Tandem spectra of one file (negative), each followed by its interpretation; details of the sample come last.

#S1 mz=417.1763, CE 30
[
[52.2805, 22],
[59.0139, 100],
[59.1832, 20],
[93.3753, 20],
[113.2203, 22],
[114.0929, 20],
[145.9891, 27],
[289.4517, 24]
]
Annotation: Ion formula probably C19H29O10-. Some main peaks are unassigned, so the spectrum may be mixed. The spectrum may be mixed. Observed at 1647 s.

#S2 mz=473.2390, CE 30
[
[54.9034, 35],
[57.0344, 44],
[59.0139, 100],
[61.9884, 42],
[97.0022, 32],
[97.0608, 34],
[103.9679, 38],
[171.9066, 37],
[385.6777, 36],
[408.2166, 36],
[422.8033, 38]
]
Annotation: Ion formula probably C23H37O10-. A better scan would help confirm this. Some main peaks are unassigned, so the spectrum may be mixed. The spectrum may be mixed. Observed at 1619 s.

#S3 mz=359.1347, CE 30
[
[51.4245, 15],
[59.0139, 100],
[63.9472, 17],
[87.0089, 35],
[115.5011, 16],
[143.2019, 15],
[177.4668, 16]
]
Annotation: Ion formula probably C16H23O9-. Estimated probability 0.90. The spectrum may be mixed. Observed at 1615 s.
Fragment ions: 59.0139: C2H3O2- | 87.0089: C3H3O3-

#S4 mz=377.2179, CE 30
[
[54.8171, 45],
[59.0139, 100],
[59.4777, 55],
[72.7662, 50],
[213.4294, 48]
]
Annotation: Composition C18H33O8-; not identified further. This ion alone may not settle the call. Some main peaks are unassigned, so the spectrum may be mixed. The spectrum may be mixed. Observed at 1610 s.

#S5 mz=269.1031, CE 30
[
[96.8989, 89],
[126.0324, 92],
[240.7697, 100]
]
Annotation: Ion formula probably C13H17O6-. A better scan would help confirm this. The spectrum may be mixed. Observed at 1601 s.

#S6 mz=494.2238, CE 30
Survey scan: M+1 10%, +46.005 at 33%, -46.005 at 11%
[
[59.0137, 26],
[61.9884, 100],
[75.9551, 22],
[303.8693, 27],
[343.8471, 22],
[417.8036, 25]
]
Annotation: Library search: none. Candidate ion formulas, none certain: C21H36NO12- 0.44. Observed at 1614 s.

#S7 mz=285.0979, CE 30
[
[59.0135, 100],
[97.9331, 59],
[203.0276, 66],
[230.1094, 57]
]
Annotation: Ion formula probably C13H17O7-. The spectrum may be mixed. Observed at 1607 s.

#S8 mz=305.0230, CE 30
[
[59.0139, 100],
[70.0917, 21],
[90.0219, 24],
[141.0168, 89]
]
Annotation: Likely salt cluster ion: C8H12O8Na3-. A better scan would help confirm this. Estimated probability 0.95. The spectrum may be mixed. Observed at 1643 s.

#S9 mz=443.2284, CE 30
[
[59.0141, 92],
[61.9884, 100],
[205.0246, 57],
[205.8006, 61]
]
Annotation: Ion formula probably C22H35O9-. This ion alone may not settle the call. Some main peaks are unassigned, so the spectrum may be mixed. The spectrum may be mixed. Observed at 1646 s.

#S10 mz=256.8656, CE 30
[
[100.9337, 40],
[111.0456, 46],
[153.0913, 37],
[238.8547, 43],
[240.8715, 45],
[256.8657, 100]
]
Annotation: Reads as inorganic or metal-containing ion. Estimated probability 0.65. The spectrum may be mixed. Observed at 1591 s.

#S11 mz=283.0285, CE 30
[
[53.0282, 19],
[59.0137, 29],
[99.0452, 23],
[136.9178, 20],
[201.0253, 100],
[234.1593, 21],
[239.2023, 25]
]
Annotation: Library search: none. No formula scored well. The spectrum may be mixed. Observed at 1634 s.

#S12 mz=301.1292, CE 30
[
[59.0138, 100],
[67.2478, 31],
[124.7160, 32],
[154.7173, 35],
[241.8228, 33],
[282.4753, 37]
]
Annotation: Ion formula probably C14H21O7-. A better scan would help confirm this. Some main peaks are unassigned, so the spectrum may be mixed. The spectrum may be mixed. Observed at 1652 s.

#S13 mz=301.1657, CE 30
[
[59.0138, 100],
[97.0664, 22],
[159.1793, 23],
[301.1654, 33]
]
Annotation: Ion formula probably C15H25O6-. Estimated probability 0.89. The spectrum may be mixed. Observed at 1653 s.
Fragment ions: 59.0138: C2H3O2- | 97.0664: C6H9O- | 301.1654: C15H25O6- precursor

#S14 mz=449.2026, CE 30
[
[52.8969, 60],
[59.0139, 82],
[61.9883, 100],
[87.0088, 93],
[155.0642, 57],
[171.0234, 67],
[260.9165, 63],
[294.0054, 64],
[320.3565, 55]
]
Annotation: Composition C20H33O11-; not identified further. This ion alone may not settle the call. Some main peaks are unassigned, so the spectrum may be mixed. The spectrum may be mixed. Observed at 1646 s.

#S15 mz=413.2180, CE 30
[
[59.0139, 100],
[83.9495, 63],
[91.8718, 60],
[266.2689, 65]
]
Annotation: Ion formula probably C21H33O8-. This ion alone may not settle the call. Some main peaks are unassigned, so the spectrum may be mixed. The spectrum may be mixed. Observed at 1617 s.

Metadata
Organism: Caenorhabditis elegans
Mass spectrometer: Thermo Orbitrap ID-X Tribrid
Genotype: osm-8(dr170) mutant
Time: day 1 adult
Material: whole worms (day 1 adults)
Medium: NGM plates with OP50, 51 mM NaCl
Method: negative mode lipidomics, C18
Sample: sample source: C.Elegans tissue
Project: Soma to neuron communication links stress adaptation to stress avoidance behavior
